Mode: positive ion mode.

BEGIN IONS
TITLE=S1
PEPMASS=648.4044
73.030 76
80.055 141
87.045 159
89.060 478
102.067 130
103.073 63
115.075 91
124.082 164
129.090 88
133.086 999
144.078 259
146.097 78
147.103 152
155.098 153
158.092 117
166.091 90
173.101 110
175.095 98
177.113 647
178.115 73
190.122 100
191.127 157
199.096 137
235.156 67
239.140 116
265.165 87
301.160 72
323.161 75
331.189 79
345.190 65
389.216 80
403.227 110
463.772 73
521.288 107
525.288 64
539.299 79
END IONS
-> Small ions: 146.097 C10H12N+, 89.060 C4H9O2+. Often a marker: 89.060 (polyethylene glycol unit); isomers are possible. No formula scored well. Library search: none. It comes off at 6.2 min.

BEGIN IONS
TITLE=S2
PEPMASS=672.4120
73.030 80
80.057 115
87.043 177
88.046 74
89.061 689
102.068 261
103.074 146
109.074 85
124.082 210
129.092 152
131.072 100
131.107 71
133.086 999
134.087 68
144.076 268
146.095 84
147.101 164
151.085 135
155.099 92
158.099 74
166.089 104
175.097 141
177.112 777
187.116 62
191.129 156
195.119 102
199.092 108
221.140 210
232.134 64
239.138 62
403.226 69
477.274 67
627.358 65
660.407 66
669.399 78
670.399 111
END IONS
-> Small ions: 133.086 C6H13O3+, 131.107 C7H15O2+, 129.092 C7H13O2+, 89.061 C4H9O2+. Often a marker: 133.086 (polyethylene glycol unit), 89.061 (polyethylene glycol unit); isomers are possible. No formula scored well. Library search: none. It comes off at 6.3 min.

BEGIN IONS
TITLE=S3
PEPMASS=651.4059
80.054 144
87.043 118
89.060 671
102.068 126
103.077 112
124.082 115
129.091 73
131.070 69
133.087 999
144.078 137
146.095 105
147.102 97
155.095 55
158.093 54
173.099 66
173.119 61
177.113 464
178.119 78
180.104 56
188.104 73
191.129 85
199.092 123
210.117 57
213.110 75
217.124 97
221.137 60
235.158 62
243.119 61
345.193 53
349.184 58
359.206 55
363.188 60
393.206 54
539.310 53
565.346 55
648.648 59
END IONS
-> Small ions: 147.102 C7H15O3+, 133.087 C6H13O3+, 89.060 C4H9O2+. Often a marker: 133.087 (polyethylene glycol unit), 89.060 (polyethylene glycol unit); isomers are possible. No formula scored well. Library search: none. It comes off at 6.3 min.

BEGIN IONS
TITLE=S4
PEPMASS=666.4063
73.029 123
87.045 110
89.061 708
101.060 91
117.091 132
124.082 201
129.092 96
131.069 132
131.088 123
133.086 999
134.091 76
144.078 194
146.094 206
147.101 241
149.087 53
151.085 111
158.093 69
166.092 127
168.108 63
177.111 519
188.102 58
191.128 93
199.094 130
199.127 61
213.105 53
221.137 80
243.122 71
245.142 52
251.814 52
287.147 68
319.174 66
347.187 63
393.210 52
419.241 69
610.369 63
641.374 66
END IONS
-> Ion formula probably C32H60NO13+. It comes off at 6.3 min.

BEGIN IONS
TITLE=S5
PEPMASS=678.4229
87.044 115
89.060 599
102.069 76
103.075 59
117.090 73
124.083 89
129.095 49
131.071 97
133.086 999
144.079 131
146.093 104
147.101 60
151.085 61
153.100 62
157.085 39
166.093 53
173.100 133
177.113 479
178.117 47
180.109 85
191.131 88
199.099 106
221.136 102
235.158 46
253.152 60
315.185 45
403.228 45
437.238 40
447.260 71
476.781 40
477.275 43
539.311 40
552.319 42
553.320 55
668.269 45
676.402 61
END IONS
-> Small ions: 146.093 C5H12N3O2+, 133.086 C6H13O3+, 89.060 C4H9O2+, 87.044 C4H7O2+. Often a marker: 133.086 (polyethylene glycol unit), 89.060 (polyethylene glycol unit); isomers are possible. No formula scored well. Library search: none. It comes off at 6.3 min.

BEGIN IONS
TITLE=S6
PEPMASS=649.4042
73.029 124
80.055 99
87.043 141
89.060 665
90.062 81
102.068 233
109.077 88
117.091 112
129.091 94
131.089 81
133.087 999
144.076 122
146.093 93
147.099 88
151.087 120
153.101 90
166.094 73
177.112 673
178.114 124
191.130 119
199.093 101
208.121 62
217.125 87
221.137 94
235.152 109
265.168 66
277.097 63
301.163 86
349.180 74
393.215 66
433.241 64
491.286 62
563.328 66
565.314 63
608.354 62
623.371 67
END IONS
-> Small ions: 133.087 C6H13O3+, 117.091 C6H13O2+, 109.077 C6H9N2+, 89.060 C4H9O2+, 73.029 C3H5O2+. Often a marker: 133.087 (polyethylene glycol unit), 89.060 (polyethylene glycol unit); isomers are possible. No formula scored well. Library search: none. It comes off at 6.3 min.

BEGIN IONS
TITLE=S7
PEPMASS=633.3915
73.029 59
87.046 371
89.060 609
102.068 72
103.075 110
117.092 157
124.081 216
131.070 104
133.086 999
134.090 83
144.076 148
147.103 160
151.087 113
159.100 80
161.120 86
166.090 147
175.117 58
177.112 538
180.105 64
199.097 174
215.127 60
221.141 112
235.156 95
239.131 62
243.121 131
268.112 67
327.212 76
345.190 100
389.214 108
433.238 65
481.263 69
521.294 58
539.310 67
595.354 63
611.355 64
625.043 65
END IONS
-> Small ions: 151.087 C8H11N2O+, 133.086 C6H13O3+, 117.092 C6H13O2+, 89.060 C4H9O2+, 73.029 C3H5O2+. Often a marker: 133.086 (polyethylene glycol unit), 89.060 (polyethylene glycol unit); isomers are possible. No formula scored well. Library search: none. It comes off at 6.3 min.

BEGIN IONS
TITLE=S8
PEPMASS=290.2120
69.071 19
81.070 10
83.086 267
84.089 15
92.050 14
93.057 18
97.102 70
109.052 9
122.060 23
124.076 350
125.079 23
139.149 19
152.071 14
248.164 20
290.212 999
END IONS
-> Likely Acoltremon, COc1ccc(NC(=O)C2CC(C)CCC2C(C)C)cc1 (C18H27NO2, [M+H]+). Likely class: Benzene and substituted derivatives. It comes off at 6.5 min.
Structure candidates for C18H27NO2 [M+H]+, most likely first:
- Acoltremon, COc1ccc(NC(=O)C2CC(C)CCC2C(C)C)cc1: 84%
- not listed: 16%

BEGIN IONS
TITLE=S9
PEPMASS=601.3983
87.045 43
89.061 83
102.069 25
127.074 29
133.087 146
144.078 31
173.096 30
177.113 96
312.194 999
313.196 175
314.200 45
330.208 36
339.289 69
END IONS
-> Likely Acoltremon, COc1ccc(NC(=O)C2CC(C)CCC2C(C)C)cc1 (C18H27NO2, [2M+Na]+). Likely class: Benzene and substituted derivatives. Another ion of the same compound would help confirm this. It comes off at 6.5 min.

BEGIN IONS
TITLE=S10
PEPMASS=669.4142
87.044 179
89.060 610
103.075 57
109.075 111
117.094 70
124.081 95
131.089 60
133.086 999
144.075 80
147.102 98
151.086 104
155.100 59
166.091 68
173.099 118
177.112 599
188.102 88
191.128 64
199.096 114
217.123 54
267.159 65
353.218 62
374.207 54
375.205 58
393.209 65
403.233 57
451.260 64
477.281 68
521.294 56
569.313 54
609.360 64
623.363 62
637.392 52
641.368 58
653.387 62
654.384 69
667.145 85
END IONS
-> Small ions: 147.102 C7H15O3+, 89.060 C4H9O2+, 87.044 C4H7O2+. Often a marker: 89.060 (polyethylene glycol unit); isomers are possible. No formula scored well. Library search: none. It comes off at 6.6 min.

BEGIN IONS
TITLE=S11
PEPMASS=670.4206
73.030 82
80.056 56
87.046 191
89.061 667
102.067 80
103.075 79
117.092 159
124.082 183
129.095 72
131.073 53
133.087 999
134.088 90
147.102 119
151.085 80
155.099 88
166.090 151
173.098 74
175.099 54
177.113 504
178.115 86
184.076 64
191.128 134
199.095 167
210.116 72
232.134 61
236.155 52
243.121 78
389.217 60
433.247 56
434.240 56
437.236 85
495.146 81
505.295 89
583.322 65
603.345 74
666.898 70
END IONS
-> Small ions: 147.102 C7H15O3+, 133.087 C6H13O3+, 117.092 C6H13O2+. Often a marker: 133.087 (polyethylene glycol unit); isomers are possible. No formula scored well. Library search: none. It comes off at 6.7 min.

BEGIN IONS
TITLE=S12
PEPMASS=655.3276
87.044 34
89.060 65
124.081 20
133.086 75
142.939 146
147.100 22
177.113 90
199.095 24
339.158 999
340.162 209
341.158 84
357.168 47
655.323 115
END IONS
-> Small ions: 133.086 C6H13O3+, 89.060 C4H9O2+. No formula scored well. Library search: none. It comes off at 6.8 min.

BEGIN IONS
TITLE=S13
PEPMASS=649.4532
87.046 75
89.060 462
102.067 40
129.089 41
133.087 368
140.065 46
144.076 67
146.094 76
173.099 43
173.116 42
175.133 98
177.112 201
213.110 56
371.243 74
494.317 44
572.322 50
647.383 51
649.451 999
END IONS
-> Small ions: 133.087 C6H13O3+, 89.060 C4H9O2+. Often a marker: 133.087 (polyethylene glycol unit), 89.060 (polyethylene glycol unit); isomers are possible. No formula scored well. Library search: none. It comes off at 7.3 min.

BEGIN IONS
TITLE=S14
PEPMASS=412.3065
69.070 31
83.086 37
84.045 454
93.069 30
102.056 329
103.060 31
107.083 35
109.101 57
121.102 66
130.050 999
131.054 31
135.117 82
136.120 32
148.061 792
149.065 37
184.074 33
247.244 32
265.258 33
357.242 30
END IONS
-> A weak lead: FA 18:1 amide of glutamic acid, C23H41NO5, [M+H]+. It comes off at 7.3 min.

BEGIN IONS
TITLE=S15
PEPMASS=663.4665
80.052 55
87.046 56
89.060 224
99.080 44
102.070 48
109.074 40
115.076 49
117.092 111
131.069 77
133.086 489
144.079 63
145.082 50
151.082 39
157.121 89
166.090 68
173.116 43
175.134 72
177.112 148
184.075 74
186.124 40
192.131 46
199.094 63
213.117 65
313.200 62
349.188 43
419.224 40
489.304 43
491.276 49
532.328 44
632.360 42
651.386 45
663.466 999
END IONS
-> Ion formula probably C33H68NaO11+. It comes off at 7.5 min.
Structure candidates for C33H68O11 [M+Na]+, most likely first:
- C13-Alcohol-10-ethoxylate, CCCCCCCCCCCCCOCCOCCOCCOCCOCCOCCOCCOCCOCCOCCO: 15%
- not listed: 85%

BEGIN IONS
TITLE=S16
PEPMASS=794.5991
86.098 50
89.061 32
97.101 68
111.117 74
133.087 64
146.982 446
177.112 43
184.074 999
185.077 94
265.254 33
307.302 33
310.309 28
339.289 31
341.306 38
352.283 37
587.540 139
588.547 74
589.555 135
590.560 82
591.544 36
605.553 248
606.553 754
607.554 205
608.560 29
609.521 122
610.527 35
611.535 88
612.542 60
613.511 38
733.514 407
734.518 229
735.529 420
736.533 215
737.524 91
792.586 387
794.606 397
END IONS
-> Small ions: 133.087 C6H13O3+, 111.117 C8H15+, 97.101 C7H13+. No formula scored well. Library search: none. It comes off at 7.9 min.

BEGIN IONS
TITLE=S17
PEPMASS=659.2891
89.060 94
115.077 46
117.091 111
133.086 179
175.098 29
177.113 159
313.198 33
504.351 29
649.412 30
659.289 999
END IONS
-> Small ions: 117.091 C6H13O2+, 89.060 C4H9O2+. Often a marker: 89.060 (polyethylene glycol unit); isomers are possible. No formula scored well. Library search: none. It comes off at 8.2 min.

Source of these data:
Organism: Homo sapiens
Acquired on: maXis
Study design: Saliva from ten healthy volunteers was collected at nine time points over a day, with some time points taken before and after tooth brushing. The study profiles saliva metabolite variation over time and with brushing.
This injection: time: time point 9; treatment: after tooth brushing; material: saliva; extract: methanol
Title: SEED - Saliva Metabolomics
Keywords: SEED, Saliva
Repository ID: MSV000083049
